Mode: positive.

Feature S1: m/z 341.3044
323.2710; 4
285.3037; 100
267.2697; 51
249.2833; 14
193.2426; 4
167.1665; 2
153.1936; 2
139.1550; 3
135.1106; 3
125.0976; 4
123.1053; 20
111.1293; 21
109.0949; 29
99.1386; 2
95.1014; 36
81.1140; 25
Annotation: Tentative composition C21H41O3+. This scan alone may not settle the call. Much of the strong signal is not assigned to this ion. tR 1499 s.

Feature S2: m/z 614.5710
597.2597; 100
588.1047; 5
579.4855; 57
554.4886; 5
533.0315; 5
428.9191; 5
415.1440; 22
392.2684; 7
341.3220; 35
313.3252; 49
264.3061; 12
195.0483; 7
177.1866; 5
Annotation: Tentative composition C37H76NO5+. This scan alone may not settle the call. tR 1448 s.

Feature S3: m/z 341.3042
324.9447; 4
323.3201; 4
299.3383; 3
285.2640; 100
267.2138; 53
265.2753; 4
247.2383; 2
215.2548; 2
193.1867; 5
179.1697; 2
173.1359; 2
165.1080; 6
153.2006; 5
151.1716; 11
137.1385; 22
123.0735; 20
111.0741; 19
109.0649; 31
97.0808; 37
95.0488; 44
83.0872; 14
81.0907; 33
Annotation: Tentative composition C21H41O3+. This scan alone may not settle the call. tR 1452 s.

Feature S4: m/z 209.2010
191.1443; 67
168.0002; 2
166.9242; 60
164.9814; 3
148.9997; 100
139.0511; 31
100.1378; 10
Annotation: Composition C13H25N2+; not identified further. This scan alone may not settle the call. Much of the strong signal is not assigned to this ion. tR 1493 s.

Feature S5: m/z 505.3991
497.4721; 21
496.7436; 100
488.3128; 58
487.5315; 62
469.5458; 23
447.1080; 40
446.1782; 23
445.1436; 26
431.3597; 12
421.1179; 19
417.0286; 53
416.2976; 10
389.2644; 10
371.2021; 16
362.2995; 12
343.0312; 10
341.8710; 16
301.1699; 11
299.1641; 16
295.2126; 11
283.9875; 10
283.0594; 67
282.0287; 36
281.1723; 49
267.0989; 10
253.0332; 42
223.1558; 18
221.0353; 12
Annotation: Tentative composition C30H53N2O4+. This scan alone may not settle the call. Much of the strong signal is not assigned to this ion. tR 1482 s.

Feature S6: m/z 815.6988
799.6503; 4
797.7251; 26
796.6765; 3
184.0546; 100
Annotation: Tentative composition C47H96N2O6P+. This scan alone may not settle the call. Much of the strong signal is not assigned to this ion. tR 1457 s.

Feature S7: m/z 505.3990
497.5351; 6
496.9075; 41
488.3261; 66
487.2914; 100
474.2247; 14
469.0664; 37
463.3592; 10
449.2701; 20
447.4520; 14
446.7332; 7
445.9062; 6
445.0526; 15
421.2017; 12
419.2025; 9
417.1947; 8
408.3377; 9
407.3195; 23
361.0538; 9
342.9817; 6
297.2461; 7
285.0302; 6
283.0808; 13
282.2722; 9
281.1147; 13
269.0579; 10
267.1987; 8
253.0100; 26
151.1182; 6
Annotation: Tentative composition C30H53N2O4+. This scan alone may not settle the call. tR 1458 s.

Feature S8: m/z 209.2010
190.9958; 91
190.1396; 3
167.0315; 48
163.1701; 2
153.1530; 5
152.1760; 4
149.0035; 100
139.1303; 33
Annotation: Tentative composition C13H25N2+. This scan alone may not settle the call. Much of the strong signal is not assigned to this ion. tR 1471 s.

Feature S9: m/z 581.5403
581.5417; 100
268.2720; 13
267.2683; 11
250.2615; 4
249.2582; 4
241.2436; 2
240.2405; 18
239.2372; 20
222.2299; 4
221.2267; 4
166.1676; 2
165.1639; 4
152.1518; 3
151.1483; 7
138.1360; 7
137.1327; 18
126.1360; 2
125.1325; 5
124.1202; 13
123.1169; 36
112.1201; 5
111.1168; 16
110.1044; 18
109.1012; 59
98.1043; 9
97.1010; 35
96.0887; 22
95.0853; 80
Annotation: Ranked ion formulas (unconfirmed): C39H69N2O+ (score 0.34, explains 63%). By mass alone: 165.1639 C12H21+, 151.1483 C11H19+, 137.1327 C10H17+, 125.1325 C9H17+, 123.1169 C9H15+, 111.1168 C8H15+, 109.1012 C8H13+, 97.1010 C7H13+, 95.0853 C7H11+. tR 1449 s.

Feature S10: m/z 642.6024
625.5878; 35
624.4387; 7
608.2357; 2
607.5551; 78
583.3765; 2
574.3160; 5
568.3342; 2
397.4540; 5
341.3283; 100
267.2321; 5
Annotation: Tentative composition C39H80NO5+. tR 1500 s.

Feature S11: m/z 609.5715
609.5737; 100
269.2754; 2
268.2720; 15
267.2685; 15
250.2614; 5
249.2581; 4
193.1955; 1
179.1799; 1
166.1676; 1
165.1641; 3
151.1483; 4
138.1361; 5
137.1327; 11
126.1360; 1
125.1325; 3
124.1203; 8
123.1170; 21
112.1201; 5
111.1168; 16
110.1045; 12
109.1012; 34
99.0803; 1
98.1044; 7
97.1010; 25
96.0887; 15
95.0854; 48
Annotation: Tentative composition C39H75O4+. The selected precursor is its M+2 isotope peak. tR 1499 s.

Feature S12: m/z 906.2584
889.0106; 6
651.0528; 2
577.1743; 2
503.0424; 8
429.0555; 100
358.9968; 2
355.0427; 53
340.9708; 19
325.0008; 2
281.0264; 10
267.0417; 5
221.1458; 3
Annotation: Reads as siloxane background ion. This scan alone may not settle the call. tR 1454 s.

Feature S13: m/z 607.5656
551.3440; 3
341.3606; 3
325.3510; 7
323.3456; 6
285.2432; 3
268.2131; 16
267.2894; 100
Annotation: Tentative composition C39H75O4+. tR 1495 s.

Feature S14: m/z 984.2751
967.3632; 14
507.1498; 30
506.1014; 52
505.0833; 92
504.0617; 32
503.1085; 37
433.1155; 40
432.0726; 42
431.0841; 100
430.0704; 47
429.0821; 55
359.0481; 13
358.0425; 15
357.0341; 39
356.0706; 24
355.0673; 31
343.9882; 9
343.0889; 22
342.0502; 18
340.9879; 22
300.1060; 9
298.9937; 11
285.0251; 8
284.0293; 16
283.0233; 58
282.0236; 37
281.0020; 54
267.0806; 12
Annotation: Reads as siloxane background ion. This scan alone may not settle the call. tR 1479 s.

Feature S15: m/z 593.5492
593.5507; 100 [precursor]
338.3419; 2
327.3374; 5
310.3108; 12
309.3268; 3
283.2634; 1 [C18H35O2+]
268.2725; 1
267.2686; 7 [C18H35O+]
253.2530; 9 [C17H33O+]
249.2580; 2 [C18H33+]
239.2369; 1
235.2423; 2 [C17H31+]
193.1952; 1
179.1796; 1 [C13H23+]
165.1641; 2 [C12H21+]
151.1482; 3 [C11H19+]
137.1328; 8 [C10H17+]
125.1325; 2 [C9H17+]
123.1170; 15 [C9H15+]
111.1168; 8 [C8H15+]
110.1042; 1
109.1012; 24 [C8H13+]
99.0802; 1
97.1010; 15 [C7H13+]
96.0888; 1
95.0854; 30 [C7H11+]
Annotation: Tentative composition C38H73O4+. tR 1474 s.

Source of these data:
Organism: Homo sapiens
Mass spectrometer: LTQ Velos ETD
Sample: clinical group: reference population (no known metabolic disease); method: lipidomics LC-MS/MS positive mode; material: cerebrospinal fluid
Title: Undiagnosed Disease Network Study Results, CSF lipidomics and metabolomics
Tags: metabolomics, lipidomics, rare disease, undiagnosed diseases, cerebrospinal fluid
